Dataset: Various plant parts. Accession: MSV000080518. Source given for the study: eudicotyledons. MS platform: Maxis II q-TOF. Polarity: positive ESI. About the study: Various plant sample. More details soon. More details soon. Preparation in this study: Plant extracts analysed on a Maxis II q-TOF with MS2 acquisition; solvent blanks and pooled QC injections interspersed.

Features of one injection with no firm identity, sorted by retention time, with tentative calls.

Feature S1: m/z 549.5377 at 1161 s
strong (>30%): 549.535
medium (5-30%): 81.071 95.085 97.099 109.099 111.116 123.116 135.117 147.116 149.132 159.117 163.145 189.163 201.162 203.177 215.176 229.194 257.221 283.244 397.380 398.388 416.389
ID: Small ions: 159.117 C12H15+, 111.116 C8H15+, 95.085 C7H11+.

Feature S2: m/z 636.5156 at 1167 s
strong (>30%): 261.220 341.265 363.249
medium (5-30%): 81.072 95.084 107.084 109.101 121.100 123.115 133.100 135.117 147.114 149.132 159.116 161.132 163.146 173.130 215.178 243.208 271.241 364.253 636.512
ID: Composition C38H70NO6+; not identified further. This scan alone may not settle the call. Much of the strong signal is not assigned to this ion.

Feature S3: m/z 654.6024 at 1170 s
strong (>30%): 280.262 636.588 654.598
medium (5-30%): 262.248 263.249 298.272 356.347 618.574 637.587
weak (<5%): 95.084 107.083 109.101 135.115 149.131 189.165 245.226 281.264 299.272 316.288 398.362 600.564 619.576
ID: Likely formula C40H79NO5 ([M+H]+, ion C40H80NO5+). This scan alone may not settle the call. (p = 0.90)

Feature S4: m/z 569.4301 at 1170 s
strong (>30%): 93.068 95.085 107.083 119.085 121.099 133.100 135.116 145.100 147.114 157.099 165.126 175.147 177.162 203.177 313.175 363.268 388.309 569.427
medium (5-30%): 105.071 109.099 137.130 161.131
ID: Small ions: 119.085 C9H11+, 95.085 C7H11+.

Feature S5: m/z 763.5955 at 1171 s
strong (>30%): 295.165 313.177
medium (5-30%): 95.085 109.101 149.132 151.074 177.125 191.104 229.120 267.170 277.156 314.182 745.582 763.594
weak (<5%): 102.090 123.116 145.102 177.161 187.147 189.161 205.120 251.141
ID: Small ions: 109.101 C8H13+, 95.085 C7H11+.

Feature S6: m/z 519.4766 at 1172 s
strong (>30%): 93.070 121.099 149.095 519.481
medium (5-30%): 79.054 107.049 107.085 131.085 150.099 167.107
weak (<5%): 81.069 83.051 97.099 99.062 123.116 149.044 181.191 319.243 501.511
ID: Small ions: 131.085 C10H11+, 107.085 C8H11+, 107.049 C7H7O+, 93.070 C7H9+, 79.054 C6H7+.

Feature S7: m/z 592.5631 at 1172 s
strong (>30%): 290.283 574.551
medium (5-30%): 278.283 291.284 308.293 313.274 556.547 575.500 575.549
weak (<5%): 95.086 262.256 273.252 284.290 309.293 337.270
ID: Assigned ions: 574.551 C38H72NO2+, 313.274 C19H37O3+, 308.293 C20H38NO+, 290.283 C20H36N+, 278.283 C19H36N+. A weak lead: Cer 38:2;O2, C38H73NO3, [M+H]+. (p = 0.67)

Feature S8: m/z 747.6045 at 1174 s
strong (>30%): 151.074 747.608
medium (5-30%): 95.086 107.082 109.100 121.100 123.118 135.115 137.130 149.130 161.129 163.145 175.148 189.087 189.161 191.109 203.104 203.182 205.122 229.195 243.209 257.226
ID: Small ions: 95.086 C7H11+.

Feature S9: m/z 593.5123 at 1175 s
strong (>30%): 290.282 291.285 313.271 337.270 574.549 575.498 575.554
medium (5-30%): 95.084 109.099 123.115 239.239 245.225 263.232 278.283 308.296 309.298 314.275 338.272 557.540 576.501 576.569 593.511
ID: Composition C37H69O5+; not identified further. Much of the strong signal is not assigned to this ion.

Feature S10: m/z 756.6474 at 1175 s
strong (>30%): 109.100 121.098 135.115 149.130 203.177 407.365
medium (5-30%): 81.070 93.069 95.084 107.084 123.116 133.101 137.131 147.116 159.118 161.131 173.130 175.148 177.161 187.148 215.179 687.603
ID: Best ion formula, uncertain: C48H86NO5+. (p = 0.84)

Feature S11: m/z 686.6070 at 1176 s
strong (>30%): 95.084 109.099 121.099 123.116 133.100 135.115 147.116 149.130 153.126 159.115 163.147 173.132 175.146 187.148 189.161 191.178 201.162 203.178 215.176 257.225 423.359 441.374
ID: Small ions: 163.147 C12H19+.

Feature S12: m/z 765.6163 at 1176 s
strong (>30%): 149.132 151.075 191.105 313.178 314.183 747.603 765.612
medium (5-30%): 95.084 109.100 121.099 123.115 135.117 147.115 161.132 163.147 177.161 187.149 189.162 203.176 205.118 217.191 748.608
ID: Losses from the precursor: H2O to 747.603. Small ions: 163.147 C12H19+, 109.100 C8H13+.

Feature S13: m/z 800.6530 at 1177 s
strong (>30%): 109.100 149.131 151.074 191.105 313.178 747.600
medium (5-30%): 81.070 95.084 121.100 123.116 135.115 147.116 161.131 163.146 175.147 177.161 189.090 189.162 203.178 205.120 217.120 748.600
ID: Fragments: 313.178 C20H25O3+, 203.178 C15H23+, 191.105 C12H15O2+, 151.074 C9H11O2+. Likely formula C53H82O4 ([M+NH4]+, ion C53H86NO4+). (p = 0.79)

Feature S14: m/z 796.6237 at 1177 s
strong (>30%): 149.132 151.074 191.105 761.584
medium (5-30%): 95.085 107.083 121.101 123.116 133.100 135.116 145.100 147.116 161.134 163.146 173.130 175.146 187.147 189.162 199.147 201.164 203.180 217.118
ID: Losses from the precursor: H2O + NH3 to 761.584. Small ions: 145.100 C11H13+, 95.085 C7H11+.

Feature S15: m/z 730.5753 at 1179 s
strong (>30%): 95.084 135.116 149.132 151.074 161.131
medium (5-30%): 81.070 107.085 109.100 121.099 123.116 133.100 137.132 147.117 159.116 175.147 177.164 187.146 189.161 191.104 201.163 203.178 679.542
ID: Fragment formulas: 151.074 C9H11O2+, 109.100 C8H13+, 107.085 C8H11+. Best ion formula, uncertain: C48H76NO4+. (p = 0.65)

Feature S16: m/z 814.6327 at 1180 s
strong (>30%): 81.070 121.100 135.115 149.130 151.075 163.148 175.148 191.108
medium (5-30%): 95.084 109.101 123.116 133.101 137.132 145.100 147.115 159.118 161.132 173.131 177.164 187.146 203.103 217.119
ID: Small ions: 163.148 C12H19+, 145.100 C11H13+, 137.132 C10H17+, 109.101 C8H13+, 81.070 C6H9+.

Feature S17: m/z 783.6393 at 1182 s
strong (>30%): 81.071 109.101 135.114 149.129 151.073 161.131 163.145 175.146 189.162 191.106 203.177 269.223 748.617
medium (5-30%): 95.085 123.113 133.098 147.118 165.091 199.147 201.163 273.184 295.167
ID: Small ions: 165.091 C10H13O2+, 109.101 C8H13+, 95.085 C7H11+.

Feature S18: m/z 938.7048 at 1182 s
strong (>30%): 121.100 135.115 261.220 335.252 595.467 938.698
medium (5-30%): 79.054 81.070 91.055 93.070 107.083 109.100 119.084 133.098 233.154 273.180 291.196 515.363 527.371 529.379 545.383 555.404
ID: Small ions: 119.084 C9H11+, 93.070 C7H9+, 91.055 C7H7+, 81.070 C6H9+, 79.054 C6H7+. Commonly read as 91.055 (benzyl or tropylium), though other structures fit.

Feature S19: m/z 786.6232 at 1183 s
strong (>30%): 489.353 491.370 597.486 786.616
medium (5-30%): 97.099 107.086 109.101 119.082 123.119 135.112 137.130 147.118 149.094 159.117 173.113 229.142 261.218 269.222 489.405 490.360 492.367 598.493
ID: Small ions: 109.101 C8H13+.

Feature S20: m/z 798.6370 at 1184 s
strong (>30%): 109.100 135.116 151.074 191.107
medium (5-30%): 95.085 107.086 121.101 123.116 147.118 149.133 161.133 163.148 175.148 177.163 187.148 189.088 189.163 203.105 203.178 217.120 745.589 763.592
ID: Fragments: 203.178 C15H23+, 163.148 C12H19+, 151.074 C9H11O2+. Best ion formula, uncertain: C53H84NO4+. (p = 0.65)

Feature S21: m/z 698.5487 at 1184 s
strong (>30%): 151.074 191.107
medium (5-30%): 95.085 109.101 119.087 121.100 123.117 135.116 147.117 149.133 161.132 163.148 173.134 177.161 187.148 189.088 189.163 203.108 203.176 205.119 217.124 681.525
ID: Small ions: 163.148 C12H19+, 109.101 C8H13+, 95.085 C7H11+.

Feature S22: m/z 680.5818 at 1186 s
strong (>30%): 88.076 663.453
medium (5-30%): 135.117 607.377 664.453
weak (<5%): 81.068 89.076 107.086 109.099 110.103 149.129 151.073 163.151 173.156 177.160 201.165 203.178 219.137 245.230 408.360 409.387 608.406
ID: Best ion formula, uncertain: C41H78NO6+. This scan alone may not settle the call. (p = 0.73)
